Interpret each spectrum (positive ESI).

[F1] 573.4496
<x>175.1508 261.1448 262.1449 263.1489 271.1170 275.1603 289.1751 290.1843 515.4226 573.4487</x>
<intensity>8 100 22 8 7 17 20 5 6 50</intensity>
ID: Best ion formula, uncertain: C36H61O5+. This scan alone may not settle the call. Some main peaks are unassigned, so the spectrum may be mixed. Observed at 9.3 min.

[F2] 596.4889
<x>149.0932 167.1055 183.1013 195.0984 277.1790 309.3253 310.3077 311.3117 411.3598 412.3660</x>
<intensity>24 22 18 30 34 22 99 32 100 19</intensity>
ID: Ion formula C35H66NO6+; adduct and structure open. This scan alone may not settle the call. Observed at 9.0 min.

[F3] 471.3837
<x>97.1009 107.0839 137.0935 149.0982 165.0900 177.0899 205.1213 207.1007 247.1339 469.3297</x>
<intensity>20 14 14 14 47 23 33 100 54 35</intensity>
<label>"C7H13+" "" "" "" "C10H13O2+" "C11H13O2+" "C13H17O2+" "C12H15O3+" "C15H19O3+" ""</label>
ID: C31H51O3+; most likely C31H50O3 as [M+H]+. No structure assigned. Observed at 9.0 min.
Ranked candidates for C31H50O3 [M+H]+: 0.21 C=C(C)CCCC(C)CCCC(C)CCCC1(C)CCc2c(C)c(OC(C)=O)c(C)c(C)c2O1 | 0.06 CC(=O)Oc1c(C)c(C)c2c(c1C)CCC(C)(CCCC(C)CCCC(C)CCC=C(C)C)O2 | 0.73 something else

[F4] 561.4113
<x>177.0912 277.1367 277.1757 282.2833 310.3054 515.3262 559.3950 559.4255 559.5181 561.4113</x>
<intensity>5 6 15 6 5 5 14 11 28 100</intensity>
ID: Best ion formula, uncertain: C32H58NaO6+. Another ion of the same compound would help confirm this. Observed at 8.9 min.

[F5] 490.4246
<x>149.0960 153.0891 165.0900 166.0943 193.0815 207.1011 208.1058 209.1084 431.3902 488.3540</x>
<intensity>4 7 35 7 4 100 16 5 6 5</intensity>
<label>"C10H13O+" "" "C10H13O2+" "" "" "C12H15O3+" "" "" "C29H51O2+ (C2H5NO lost)" ""</label>
ID: [M+NH4]+ of C31H52O3: alpha-TOCHOPHERYL ACETATE, CC(=O)Oc1c(C)c(C)c2c(c1C)CCC(C)(CCCC(C)CCCC(C)CCCC(C)C)O2, or an isomer much like it. Class: Prenol lipids. This scan alone may not settle the call. Observed at 9.7 min.
Ranked candidates for C31H52O3 [M+NH4]+: 0.25 alpha-TOCHOPHERYL ACETATE, CC(=O)Oc1c(C)c(C)c2c(c1C)CCC(C)(CCCC(C)CCCC(C)CCCC(C)C)O2 | 0.10 CC(=O)Oc1c(C)c(C)c2c(c1C)CCC(C)(CCCCC(C)CCCC(C)CCC(C)C)O2 | 0.10 CCCCCCCCCCCCCCCCC1(C)CCc2c(C)c(OC(C)=O)c(C)c(C)c2O1 | 0.06 CCC(CCCC(C)CCCC(C)C)CCC1(C)CCc2c(C)c(OC(C)=O)c(C)c(C)c2O1 | 0.05 CCC(C)CCCC(C)CCCC(C)CCC1(C)CCc2c(C)c(OC(C)=O)c(C)c(C)c2O1 | 0.44 something else

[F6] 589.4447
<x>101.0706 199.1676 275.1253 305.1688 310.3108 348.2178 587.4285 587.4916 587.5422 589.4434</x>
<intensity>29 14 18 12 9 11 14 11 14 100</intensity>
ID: Best ion formula, uncertain: C36H61O6+. This scan alone may not settle the call. Observed at 9.3 min.

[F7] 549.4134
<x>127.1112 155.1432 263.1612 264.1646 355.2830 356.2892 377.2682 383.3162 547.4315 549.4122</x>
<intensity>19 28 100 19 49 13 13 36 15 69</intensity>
<label>"C8H15O+" "C10H19O+" "C14H24NaO3+" "" "" "" "C21H38NaO4+" "C23H43O4+" "" "C31H58NaO6+ (precursor)"</label>
ID: Best ion formula, uncertain: C31H58NaO6+. Observed at 9.5 min.

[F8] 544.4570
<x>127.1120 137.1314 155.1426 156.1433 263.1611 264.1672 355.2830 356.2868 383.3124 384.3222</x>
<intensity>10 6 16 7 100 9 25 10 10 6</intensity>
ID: Best ion formula, uncertain: C31H62NO6+. This scan alone may not settle the call. Some main peaks are unassigned, so the spectrum may be mixed. Observed at 9.5 min.

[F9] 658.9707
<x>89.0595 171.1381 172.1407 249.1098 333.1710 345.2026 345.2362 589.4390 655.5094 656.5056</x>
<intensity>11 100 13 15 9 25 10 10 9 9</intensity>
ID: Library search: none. No confident formula. By mass alone: 89.0595 C4H9O2+. Observed at 9.3 min.

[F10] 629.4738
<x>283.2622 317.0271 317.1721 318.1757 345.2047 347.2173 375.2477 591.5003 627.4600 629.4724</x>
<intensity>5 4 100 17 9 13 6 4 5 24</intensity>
<label>"C18H35O2+" "" "C17H26NaO4+" "" "" "C19H32NaO4+" "" "" "" "C37H66NaO6+ (precursor)"</label>
ID: Tentatively CCCCCCCCCCCCCCC(O)C1CCC(C2CCC(C(O)CCCCCCCCC3=CC(C)OC3=O)O2)O1 or a related isomer (C37H66O6, [M+Na]+). Class: Fatty Acyls. Another ion of the same compound would help confirm this. Observed at 9.4 min.

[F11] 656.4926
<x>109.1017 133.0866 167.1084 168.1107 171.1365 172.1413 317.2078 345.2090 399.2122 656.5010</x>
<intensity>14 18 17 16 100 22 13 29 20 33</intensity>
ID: Ion formula C33H70NO11+; adduct and structure open. This scan alone may not settle the call. Observed at 9.3 min.

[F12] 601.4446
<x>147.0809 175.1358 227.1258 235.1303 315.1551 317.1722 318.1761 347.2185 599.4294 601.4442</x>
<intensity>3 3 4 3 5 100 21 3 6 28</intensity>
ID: Best ion formula, uncertain: C37H61O6+. This scan alone may not settle the call. Observed at 9.0 min.

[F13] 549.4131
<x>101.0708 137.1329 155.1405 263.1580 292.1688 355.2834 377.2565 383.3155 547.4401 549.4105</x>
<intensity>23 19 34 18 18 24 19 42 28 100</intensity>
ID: Ion formula C31H58NaO6+; adduct and structure open. This scan alone may not settle the call. Some main peaks are unassigned, so the spectrum may be mixed. Observed at 9.5 min.

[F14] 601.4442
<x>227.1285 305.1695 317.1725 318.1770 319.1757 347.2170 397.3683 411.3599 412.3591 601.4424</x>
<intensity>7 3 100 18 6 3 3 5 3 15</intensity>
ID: Best ion formula, uncertain: C37H61O6+. This scan alone may not settle the call. Observed at 9.0 min.

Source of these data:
Source: Homo sapiens
Instrument: maXis
Study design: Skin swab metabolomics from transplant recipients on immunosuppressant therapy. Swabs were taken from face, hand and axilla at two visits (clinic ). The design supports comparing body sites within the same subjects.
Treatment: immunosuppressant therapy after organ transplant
Clinical group: transplant recipients, chronic illness
Extract: methanol 100%
Method: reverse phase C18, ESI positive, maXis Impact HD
Material: hand skin swab
Side: Left
Time: lab visit
Project: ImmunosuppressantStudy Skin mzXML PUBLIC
